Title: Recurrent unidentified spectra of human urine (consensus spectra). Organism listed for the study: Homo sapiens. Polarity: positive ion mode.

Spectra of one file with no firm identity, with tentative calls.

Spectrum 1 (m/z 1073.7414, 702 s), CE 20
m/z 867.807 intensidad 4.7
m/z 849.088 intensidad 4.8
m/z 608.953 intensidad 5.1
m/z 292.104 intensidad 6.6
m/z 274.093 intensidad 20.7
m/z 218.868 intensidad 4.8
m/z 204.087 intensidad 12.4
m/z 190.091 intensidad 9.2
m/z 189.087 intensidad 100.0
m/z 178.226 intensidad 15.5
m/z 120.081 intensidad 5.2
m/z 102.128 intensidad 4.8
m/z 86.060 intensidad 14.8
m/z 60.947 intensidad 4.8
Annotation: Low-mass fragments fit 120.081 C8H10N+, 86.060 C4H8NO+.

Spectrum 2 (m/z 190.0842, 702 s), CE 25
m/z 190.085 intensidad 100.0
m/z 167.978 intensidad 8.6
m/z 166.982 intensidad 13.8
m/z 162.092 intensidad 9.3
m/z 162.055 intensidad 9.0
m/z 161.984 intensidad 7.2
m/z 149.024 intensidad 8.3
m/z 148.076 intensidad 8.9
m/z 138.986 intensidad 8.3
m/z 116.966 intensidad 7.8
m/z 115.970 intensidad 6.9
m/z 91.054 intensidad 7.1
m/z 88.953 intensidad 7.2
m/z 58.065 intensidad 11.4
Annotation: Low-mass fragments fit 91.054 C7H7+, 58.065 C3H8N+.

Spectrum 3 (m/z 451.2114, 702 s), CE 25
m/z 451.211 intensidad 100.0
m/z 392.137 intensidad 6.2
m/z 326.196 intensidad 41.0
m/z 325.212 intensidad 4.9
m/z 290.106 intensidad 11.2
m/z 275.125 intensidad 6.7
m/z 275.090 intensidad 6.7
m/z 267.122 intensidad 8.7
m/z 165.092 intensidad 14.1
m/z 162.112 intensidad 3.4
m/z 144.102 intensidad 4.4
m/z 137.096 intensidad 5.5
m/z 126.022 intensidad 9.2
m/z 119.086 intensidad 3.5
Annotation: Ion formula probably C19H35N2O8S+. A better scan would help confirm this. (p = 0.72).
Peak formulas, by exact mass: 119.086 C9H11+; 126.022 C2H8NO3S+; 137.096 C9H13O+; 144.102 C7H14NO2+; 162.112 C7H16NO3+; 165.092 C10H13O2+; 267.122 C14H19O5+ (loss of C5H16N2O3S); 275.125 C11H19N2O6+ (loss of C8H16O2S); 290.106 C12H20NO5S+ (loss of C7H15NO3); 325.212 C17H29N2O4+ (loss of C2H6O4S); 326.196 C17H28NO5+ (loss of C2H7NO3S); 392.137 C16H26NO8S+ (loss of C3H9N); 451.211 precursor
Structure candidates for C19H34N2O8S [M+H]+, most likely first: C[N+](C)(C)CC(CC(=O)[O-])OC(=O)CCCCCCC=CC(=O)NCCS(=O)(=O)O (in silico), p=0.11; not listed, p=0.89

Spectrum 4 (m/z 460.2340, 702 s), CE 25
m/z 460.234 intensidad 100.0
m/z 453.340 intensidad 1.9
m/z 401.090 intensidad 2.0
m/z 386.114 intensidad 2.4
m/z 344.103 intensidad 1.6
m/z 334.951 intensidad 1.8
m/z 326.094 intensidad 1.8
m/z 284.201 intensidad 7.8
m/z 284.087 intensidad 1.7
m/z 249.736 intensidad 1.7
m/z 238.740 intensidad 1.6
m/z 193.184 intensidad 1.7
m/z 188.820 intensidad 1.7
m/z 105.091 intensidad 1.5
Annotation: Neutral losses: C6H8O6 to 284.201. Low-mass fragments fit 105.091 C5H13O2+.

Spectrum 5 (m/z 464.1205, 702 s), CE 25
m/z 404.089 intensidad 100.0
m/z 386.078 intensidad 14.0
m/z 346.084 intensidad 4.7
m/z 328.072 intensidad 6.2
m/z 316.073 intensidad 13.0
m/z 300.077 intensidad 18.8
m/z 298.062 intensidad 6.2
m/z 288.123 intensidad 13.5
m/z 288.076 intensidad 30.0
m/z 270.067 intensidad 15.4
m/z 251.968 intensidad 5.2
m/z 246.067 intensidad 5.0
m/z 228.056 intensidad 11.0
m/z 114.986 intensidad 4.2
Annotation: Unassigned.

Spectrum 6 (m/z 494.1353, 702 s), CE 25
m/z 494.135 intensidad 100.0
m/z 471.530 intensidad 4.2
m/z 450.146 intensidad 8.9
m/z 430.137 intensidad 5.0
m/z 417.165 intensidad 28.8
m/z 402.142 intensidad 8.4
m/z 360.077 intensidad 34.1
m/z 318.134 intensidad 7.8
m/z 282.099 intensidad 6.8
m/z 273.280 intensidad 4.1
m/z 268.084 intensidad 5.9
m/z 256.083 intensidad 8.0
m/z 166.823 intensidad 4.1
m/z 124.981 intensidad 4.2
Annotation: Neutral losses: CO2 to 450.146.

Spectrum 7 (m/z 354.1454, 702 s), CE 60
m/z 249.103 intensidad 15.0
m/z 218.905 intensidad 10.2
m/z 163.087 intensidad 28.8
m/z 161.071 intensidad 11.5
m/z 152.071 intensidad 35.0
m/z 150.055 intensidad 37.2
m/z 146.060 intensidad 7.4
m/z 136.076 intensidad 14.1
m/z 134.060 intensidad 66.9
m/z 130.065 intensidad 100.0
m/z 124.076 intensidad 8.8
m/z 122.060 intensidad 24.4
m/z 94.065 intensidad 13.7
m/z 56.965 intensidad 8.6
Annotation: C19H20N3O4+; most likely C19H19N3O4 as [M+H]+. No structure assigned. A better scan would help confirm this. (p = 0.83).
Peak formulas, by exact mass: 94.065 C6H8N+; 122.060 C7H8NO+; 124.076 C7H10NO+; 130.065 C9H8N+; 134.060 C8H8NO+; 136.076 C8H10NO+; 146.060 C9H8NO+; 150.055 C8H8NO2+; 152.071 C8H10NO2+; 161.071 C9H9N2O+ (loss of C10H11NO3); 163.087 C9H11N2O+ (loss of C10H9NO3); 249.103 C16H13N2O+ (loss of C3H7NO3)
Structure candidates for C19H19N3O4 [M+H]+, most likely first: Cc1ncc(CO)c(C2NC(C(=O)O)Cc3c2[nH]c2ccccc32)c1O, p=0.14; O=C(O)C1=CC(=CC=NC(Cc2c[nH]c3ccccc23)C(=O)O)CCN1, p=0.03; not listed, p=0.83

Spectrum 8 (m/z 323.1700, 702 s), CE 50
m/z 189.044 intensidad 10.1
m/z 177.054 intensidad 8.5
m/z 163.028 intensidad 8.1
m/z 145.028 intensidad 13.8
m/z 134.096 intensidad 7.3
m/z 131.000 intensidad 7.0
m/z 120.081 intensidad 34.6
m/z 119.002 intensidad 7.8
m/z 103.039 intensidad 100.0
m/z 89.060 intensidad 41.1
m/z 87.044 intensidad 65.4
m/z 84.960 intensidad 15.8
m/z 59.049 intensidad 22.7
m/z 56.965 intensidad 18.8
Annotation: Ranked ion formulas (unconfirmed): C14H27O8+ 0.58. The first would be C14H26O8 as [M+H]+. Assuming C14H27O8+: assigned ions: 177.054 C10H9O3+, 145.028 C9H5O2+, 103.039 C4H7O3+, 89.060 C4H9O2+, 87.044 C4H7O2+, 59.049 C3H7O+.

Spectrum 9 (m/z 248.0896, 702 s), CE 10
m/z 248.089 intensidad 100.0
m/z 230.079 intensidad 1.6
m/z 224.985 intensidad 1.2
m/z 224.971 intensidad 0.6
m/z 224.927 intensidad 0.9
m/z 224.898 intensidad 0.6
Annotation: Ion formula probably C11H15NNaO4+.

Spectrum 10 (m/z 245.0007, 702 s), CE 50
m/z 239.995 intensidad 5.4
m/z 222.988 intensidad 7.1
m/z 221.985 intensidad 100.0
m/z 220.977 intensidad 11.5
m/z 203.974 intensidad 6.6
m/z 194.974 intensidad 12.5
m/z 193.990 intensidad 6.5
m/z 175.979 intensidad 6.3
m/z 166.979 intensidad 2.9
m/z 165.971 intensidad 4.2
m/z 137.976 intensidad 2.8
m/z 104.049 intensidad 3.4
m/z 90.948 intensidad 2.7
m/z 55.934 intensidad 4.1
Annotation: Likely inorganic or metal-containing ion. (p = 0.80)

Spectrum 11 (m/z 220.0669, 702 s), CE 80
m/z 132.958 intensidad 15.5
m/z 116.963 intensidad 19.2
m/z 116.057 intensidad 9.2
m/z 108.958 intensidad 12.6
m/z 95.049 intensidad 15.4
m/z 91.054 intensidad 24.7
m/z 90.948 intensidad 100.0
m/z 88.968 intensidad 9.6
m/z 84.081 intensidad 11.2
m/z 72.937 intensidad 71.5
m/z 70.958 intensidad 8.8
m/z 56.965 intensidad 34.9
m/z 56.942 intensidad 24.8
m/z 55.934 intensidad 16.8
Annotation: Unknown.

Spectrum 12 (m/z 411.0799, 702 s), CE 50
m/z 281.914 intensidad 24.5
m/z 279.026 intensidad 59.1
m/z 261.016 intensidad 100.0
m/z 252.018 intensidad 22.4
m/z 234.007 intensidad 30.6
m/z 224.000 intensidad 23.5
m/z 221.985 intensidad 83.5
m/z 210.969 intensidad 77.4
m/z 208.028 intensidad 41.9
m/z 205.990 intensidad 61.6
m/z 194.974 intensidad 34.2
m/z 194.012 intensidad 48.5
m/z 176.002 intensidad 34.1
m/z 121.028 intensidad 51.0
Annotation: Likely metal adduct ion. (p = 0.51)

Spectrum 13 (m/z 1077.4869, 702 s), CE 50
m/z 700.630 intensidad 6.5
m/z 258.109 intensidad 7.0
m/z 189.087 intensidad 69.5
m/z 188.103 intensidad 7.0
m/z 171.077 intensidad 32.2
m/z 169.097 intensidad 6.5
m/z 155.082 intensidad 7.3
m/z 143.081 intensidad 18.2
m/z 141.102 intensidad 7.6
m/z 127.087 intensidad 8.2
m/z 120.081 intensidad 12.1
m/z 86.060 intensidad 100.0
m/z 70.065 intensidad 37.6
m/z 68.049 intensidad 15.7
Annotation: Low-mass fragments fit 171.077 C7H11N2O3+, 169.097 C8H13N2O2+, 155.082 C7H11N2O2+, 143.081 C6H11N2O2+, 141.102 C7H13N2O+, 127.087 C6H11N2O+, 120.081 C8H10N+, 86.060 C4H8NO+, 70.065 C4H8N+, 68.049 C4H6N+.

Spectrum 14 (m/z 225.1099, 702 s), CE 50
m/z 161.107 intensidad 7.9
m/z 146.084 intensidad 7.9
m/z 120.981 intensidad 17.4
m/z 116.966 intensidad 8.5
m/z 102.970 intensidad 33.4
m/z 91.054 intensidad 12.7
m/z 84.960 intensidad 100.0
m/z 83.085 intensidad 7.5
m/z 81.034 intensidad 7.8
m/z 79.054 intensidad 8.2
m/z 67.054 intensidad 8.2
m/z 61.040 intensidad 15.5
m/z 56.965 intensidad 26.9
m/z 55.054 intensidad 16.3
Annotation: Ion formula probably C10H18NaO4+. May be an in-source fragment. Some main peaks are unassigned, so the spectrum may be mixed.

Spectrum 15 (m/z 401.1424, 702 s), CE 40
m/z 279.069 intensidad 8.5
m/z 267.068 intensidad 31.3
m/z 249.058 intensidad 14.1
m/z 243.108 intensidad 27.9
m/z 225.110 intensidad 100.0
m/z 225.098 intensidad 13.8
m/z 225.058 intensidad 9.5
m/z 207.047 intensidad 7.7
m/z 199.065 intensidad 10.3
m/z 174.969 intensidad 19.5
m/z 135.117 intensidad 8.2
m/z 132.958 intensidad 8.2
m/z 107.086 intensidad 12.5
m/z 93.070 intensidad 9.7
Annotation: Ion formula probably C16H26NaO10+. (p = 0.59).
Peak formulas, by exact mass: 93.070 C7H9+; 107.086 C8H11+; 135.117 C10H15+; 225.098 C8H17O7+ (loss of C8H9NaO3); 225.110 C10H18NaO4+ (loss of C6H8O6); 243.108 C8H19O8+ (loss of C8H7NaO2); 249.058 C7H14NaO8+ (loss of C9H12O2); 267.068 C7H16NaO9+ (loss of C9H10O); 279.069 C8H16NaO9+ (loss of C8H10O)
